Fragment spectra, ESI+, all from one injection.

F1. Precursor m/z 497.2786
{"data": [[497.280,100,"C24H41N4O5S+ precursor"],[441.218,20,"C20H33N4O5S+"],[80.948,8],[89.060,3],[133.086,3],[317.324,2],[71.086,2,"C5H11+"],[85.102,2,"C6H13+"]]}
Annotation: Tentatively Cc1c(C)c(S(=O)(=O)NC(N)=NCCCC(N)C(=O)OC(C)(C)C)c(C)c2c1OC(C)(C)CC2 (C24H40N4O5S, [M+H]+). This scan alone may not settle the call. It comes off at 5.7 min.
Structure candidates for C24H40N4O5S [M+H]+, most likely first: Cc1c(C)c(S(=O)(=O)NC(N)=NCCCC(N)C(=O)OC(C)(C)C)c(C)c2c1OC(C)(C)CC2, p=0.53; other, p=0.47

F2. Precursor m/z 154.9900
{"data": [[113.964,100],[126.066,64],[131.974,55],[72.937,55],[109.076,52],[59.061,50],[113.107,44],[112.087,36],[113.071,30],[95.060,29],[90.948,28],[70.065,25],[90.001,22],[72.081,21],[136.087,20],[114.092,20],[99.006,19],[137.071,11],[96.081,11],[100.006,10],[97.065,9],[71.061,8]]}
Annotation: Reads as iron adduct ion (FeC4H7N2O+). It comes off at 5.7 min.

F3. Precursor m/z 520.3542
{"data": [[363.172,100,"C20H28O4P+"],[307.108,71,"C16H20O4P+"],[251.046,48,"C12H12O4P+"],[419.234,47,"C24H36O4P+"],[89.060,33],[475.296,26,"C28H44O4P+"],[80.948,24],[73.029,13],[133.086,13],[308.110,9],[492.406,9],[57.070,9,"C4H9+"],[82.945,7],[323.744,6],[261.183,6],[133.050,6],[129.920,6],[106.978,6],[85.101,6,"C6H13+"],[137.948,5]]}
Annotation: Tentatively bis(2,4-ditert-butylphenyl) ethyl phosphate, CCOP(=O)(Oc1ccc(C(C)(C)C)cc1C(C)(C)C)Oc1ccc(C(C)(C)C)cc1C(C)(C)C (C30H47O4P, [M+NH4]+). It comes off at 5.7 min.
Structure candidates for C30H47O4P [M+NH4]+, most likely first: bis(2,4-ditert-butylphenyl) ethyl phosphate, CCOP(=O)(Oc1ccc(C(C)(C)C)cc1C(C)(C)C)Oc1ccc(C(C)(C)C)cc1C(C)(C)C, p=0.60; other, p=0.40

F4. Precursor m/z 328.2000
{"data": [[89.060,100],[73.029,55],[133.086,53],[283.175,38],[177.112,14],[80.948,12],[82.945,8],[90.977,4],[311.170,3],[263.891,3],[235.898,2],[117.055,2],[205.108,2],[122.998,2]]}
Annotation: By mass alone: 133.086 C6H13O3+, 89.060 C4H9O2+, 73.029 C3H5O2+. Often a marker: 133.086 (polyethylene glycol unit), 89.060 (polyethylene glycol unit); isomers are possible. It comes off at 5.7 min.

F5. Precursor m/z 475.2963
{"data": [[363.172,100,"C20H28O4P+"],[307.109,73,"C16H20O4P+"],[251.047,70,"C12H12O4P+"],[57.070,18,"C4H9+"],[419.234,17,"C24H36O4P+"],[364.176,9],[308.111,5],[89.060,4],[362.188,4],[252.050,4],[133.086,3],[80.948,2]]}
Annotation: C28H44O4P+; most likely C28H43O4P as [M+H]+. No structure assigned. It comes off at 5.7 min.
Structure candidates for C28H43O4P [M+H]+, most likely first: bis(2,4-ditert-butylphenyl) hydrogen phosphate, CC(C)(C)c1ccc(OP(=O)(O)Oc2ccc(C(C)(C)C)cc2C(C)(C)C)c(C(C)(C)C)c1, p=0.30; bis(2,6-ditert-butylphenyl) hydrogen phosphate, CC(C)(C)c1cccc(C(C)(C)C)c1OP(=O)(O)Oc1c(C(C)(C)C)cccc1C(C)(C)C, p=0.07; CC(C)(C)CC(C)(C)c1ccc(OP(=O)(O)Oc2ccc(C(C)(C)CC(C)(C)C)cc2)cc1, p=0.04; bis(3,5-ditert-butylphenyl) hydrogen phosphate, CC(C)(C)c1cc(OP(=O)(O)Oc2cc(C(C)(C)C)cc(C(C)(C)C)c2)cc(C(C)(C)C)c1, p=0.03; other, p=0.56

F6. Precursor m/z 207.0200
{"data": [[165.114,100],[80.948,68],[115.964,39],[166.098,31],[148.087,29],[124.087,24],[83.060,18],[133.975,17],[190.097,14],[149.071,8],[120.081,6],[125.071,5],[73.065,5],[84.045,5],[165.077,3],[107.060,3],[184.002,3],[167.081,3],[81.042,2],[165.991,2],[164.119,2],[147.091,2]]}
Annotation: Not annotated. It comes off at 5.7 min.

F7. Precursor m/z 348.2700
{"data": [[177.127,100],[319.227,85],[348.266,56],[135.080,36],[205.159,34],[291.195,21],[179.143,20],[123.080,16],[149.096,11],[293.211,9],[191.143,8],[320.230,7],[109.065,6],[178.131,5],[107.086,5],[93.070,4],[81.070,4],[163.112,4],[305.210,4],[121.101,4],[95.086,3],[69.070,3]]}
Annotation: By mass alone: 135.080 C9H11O+, 123.080 C8H11O+, 109.065 C7H9O+. It comes off at 5.7 min.

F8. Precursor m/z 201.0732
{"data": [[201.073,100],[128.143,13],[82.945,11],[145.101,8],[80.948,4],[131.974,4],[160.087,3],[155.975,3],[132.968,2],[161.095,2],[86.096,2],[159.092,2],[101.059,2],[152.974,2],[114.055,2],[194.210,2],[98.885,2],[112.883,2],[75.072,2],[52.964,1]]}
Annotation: Reads as inorganic or metal-containing ion. This scan alone may not settle the call. It comes off at 5.7 min.

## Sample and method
Source given for the study: environmental samples
Mass spectrometer: Q Exactive
Preparation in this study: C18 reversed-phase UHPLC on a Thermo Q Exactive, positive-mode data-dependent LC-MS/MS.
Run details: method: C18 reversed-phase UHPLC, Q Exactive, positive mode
Data set: EMP 500 Metabolomics
